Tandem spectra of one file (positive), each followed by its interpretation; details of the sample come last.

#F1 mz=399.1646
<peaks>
89.0603: 22 "C4H9O2+"
101.0175: 5
123.0465: 5
135.0802: 7 "C9H11O+"
149.0600: 100 "C9H9O2+"
150.0650: 11
184.0894: 5
189.0745: 9 "C8H13O5+"
193.0862: 14 "C11H13O3+"
201.0570: 4
211.1020: 5
215.0230: 5
219.0600: 6
224.0651: 4
233.1018: 12 "C10H17O6+ loss of C9H10O3"
283.1713: 6
293.1060: 8
337.1240: 8
362.2090: 6
379.2823: 4
397.2105: 5
399.1672: 5 "C19H27O9+ precursor"
</peaks>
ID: Likely formula C19H26O9 ([M+H]+, ion C19H27O9+). A better scan would help confirm this. It comes off at 229 s.
Possible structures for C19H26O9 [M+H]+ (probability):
O=C(CCC(=O)OCCOCCOC(=O)c1ccccc1)OCCOCCO (in silico): 0.12
O=C(O)CCC(=O)OCCOCCOCCOCCOC(=O)c1ccccc1 (in silico): 0.03
other: 0.85

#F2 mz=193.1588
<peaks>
81.0715: 8
91.0543: 5 "C7H7+ loss of C6H14O"
95.0516: 7
105.0274: 4
107.0507: 7
107.0872: 14
119.0846: 11 "C9H11+ loss of C4H10O"
121.1042: 6
133.1016: 15 "C10H13+ loss of C3H8O"
134.1024: 7
135.0431: 14
135.0813: 6
135.1159: 100 "C10H15+ loss of C3H6O"
136.0719: 8
136.1192: 12
137.0966: 9 "C9H13O+ loss of C4H8"
139.0406: 12
146.0417: 5
175.1469: 28 "C13H19+ loss of H2O"
190.0830: 4
193.1573: 40 "C13H21O+ precursor"
</peaks>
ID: Likely formula C13H20O ([M+H]+, ion C13H21O+). A better scan would help confirm this. It comes off at 224 s.
Possible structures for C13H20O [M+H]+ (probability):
Ionone, CC(=O)C=CC1C(C)=CCCC1(C)C: 0.09
1-(3-methyl-6-prop-1-en-2-ylcyclohex-2-en-1-yl)propan-2-one, C=C(C)C1CCC(C)=CC1CC(C)=O: 0.05
pseudoionone, CC(=O)C=CC=C(C)CCC=C(C)C: 0.03
other: 0.83

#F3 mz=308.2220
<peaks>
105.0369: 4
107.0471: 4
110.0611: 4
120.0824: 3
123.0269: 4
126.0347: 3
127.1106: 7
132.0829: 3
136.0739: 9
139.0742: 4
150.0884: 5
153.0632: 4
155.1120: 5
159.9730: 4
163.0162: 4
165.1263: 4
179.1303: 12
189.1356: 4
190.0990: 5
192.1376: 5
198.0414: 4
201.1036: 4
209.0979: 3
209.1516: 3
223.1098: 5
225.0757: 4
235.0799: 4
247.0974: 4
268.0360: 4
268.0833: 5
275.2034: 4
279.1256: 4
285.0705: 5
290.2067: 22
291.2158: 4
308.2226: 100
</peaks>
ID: Ion formula probably C18H30NO3+. It comes off at 214 s.

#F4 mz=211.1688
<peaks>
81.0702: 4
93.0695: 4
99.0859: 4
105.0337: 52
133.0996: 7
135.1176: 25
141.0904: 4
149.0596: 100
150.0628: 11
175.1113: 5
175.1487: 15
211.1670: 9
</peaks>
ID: The ion is C13H23O2+. A better scan would help confirm this. Some main peaks are unassigned, so the spectrum may be mixed. It comes off at 225 s.

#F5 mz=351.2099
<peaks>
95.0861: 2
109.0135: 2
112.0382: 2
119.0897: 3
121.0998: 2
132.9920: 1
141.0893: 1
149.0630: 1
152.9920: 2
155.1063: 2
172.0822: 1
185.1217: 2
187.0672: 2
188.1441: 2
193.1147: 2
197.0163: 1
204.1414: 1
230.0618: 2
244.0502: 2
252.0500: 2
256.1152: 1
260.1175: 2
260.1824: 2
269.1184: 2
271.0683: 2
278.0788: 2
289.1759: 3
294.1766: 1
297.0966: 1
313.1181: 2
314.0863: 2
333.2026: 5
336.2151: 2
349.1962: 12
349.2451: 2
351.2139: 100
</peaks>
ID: Small ions: 95.0861 C7H11+. It comes off at 219 s.

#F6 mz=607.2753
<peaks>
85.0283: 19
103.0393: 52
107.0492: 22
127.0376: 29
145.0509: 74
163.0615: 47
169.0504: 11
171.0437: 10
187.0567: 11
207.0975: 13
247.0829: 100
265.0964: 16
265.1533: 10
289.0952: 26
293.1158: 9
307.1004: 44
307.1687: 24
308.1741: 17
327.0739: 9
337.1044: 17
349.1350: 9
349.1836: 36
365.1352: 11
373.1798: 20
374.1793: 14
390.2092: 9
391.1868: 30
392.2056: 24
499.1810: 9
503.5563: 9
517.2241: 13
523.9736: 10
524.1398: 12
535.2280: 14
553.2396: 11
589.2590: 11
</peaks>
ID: The ion is C31H43O12+. A better scan would help confirm this. It comes off at 222 s.

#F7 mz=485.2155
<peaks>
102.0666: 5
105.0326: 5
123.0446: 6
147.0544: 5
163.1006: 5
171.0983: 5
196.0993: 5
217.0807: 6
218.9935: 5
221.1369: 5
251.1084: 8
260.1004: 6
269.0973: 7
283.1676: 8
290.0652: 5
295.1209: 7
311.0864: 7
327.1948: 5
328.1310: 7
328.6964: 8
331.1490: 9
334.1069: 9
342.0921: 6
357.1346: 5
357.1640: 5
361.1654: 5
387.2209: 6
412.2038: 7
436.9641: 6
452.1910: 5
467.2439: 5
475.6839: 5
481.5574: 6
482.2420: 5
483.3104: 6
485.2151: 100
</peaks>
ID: Ion formula probably C25H34NaO8+. A better scan would help confirm this. It comes off at 214 s.

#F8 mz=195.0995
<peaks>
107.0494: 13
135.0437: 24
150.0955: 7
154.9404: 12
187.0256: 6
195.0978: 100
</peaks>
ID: Ion formula probably C9H16NaO3+. It comes off at 215 s.

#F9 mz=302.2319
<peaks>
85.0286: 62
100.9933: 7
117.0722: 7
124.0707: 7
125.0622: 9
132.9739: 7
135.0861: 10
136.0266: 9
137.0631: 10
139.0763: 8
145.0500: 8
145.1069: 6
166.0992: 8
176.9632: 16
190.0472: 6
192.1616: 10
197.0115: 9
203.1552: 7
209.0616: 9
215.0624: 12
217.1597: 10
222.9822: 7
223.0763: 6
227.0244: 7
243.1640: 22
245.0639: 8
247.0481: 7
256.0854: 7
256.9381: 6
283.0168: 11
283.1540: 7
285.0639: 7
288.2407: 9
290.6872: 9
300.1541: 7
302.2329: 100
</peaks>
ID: Ion formula probably C16H32NO4+. It comes off at 221 s.

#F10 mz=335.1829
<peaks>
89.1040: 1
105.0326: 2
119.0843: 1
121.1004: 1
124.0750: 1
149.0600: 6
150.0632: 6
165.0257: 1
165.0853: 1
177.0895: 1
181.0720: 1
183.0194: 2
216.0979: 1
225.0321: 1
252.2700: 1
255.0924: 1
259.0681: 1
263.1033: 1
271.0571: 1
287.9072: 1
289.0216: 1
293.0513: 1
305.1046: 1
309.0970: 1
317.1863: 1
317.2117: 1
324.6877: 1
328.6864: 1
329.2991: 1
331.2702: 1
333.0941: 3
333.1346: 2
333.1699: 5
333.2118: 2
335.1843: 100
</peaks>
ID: Ion formula probably C17H28NaO5+. Another ion of the same compound would help confirm this. It comes off at 222 s.

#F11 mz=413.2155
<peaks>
99.0442: 7 "C5H7O2+"
105.0182: 7 "C3H5O4+"
105.0433: 7
121.1000: 12
123.0832: 7
137.0984: 9
141.0935: 10
145.0620: 7 "C8H10NaO+"
149.0590: 12 "C9H9O2+"
153.0562: 8 "C11H7N+•"
153.0889: 7 "C7H14NaO2+"
158.1062: 14
167.0599: 7 "C11H7N2+"
176.0717: 9
181.0474: 7
183.0680: 15 "C12H9NO+•"
187.1502: 7
191.0368: 7
197.0094: 12
213.0447: 9
245.1551: 10
249.0987: 11
253.0022: 9
257.1398: 10 "C14H17N4O+ loss of C6H13NaO3"
296.0634: 8
296.1000: 66 "C14H15N3NaO3+ loss of C6H15NO"
297.0985: 10
298.1207: 8
320.1795: 8
337.0419: 8
363.0943: 10
379.2378: 9
395.2153: 7
404.7207: 8
411.1616: 42
413.2151: 100 "C20H30N4NaO4+ precursor"
</peaks>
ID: Ion formula probably C20H30N4NaO4+. Another ion of the same compound would help confirm this. It comes off at 227 s.

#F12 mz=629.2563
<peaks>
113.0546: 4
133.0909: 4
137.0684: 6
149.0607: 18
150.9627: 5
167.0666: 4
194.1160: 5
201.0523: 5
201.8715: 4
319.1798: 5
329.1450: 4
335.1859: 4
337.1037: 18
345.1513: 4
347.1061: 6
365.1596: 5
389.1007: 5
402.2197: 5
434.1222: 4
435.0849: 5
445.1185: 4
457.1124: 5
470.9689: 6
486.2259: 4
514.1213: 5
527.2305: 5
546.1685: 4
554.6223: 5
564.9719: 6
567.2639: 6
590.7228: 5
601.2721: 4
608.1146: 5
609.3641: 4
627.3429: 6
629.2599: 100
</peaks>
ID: Ion formula probably C31H42NaO12+. Another ion of the same compound would help confirm this. It comes off at 223 s.

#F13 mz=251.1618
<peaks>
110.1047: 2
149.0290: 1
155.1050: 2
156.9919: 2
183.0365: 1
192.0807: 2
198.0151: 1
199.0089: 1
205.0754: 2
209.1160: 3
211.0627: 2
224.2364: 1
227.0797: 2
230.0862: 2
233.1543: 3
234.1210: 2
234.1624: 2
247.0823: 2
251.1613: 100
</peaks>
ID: Ion formula probably C13H24NaO3+. A better scan would help confirm this. It comes off at 223 s.

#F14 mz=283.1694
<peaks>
107.0488: 100 "C7H7O+ loss of C12H16O"
108.0525: 8
133.0656: 7 "C9H9O+ loss of C10H14O"
147.0808: 6 "C10H11O+ loss of C9H12O"
189.1269: 10 "C13H17O+ loss of C6H6O"
252.1641: 5
283.1685: 32 "C19H23O2+ precursor"
</peaks>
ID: The ion is C19H23O2+. A better scan would help confirm this. It comes off at 213 s.

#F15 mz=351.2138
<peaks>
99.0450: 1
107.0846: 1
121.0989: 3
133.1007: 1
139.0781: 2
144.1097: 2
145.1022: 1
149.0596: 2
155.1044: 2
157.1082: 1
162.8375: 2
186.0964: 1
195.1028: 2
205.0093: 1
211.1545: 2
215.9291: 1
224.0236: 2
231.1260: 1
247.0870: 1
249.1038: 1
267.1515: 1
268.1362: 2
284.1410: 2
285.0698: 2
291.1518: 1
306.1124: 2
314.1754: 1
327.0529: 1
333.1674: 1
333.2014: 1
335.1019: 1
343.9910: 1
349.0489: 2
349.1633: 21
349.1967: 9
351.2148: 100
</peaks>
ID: Ion formula probably C18H32NaO5+. A better scan would help confirm this. It comes off at 215 s.

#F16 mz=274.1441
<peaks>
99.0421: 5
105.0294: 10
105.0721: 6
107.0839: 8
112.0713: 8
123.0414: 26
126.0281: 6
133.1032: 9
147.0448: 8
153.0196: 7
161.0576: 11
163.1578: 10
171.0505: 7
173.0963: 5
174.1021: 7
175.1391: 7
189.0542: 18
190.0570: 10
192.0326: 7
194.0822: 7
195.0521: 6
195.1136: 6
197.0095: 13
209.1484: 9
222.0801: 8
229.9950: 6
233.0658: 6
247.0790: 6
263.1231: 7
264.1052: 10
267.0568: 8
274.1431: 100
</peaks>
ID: Ion formula probably C16H20NO3+. It comes off at 221 s.

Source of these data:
Sample origin: Homo sapiens
Instrument: maXis
Study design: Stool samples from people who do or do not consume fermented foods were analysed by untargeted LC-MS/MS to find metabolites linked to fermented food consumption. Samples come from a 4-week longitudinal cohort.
Material: feces
Project: Danone fermentation study
Keywords: fecal, fermentation, fermented foods
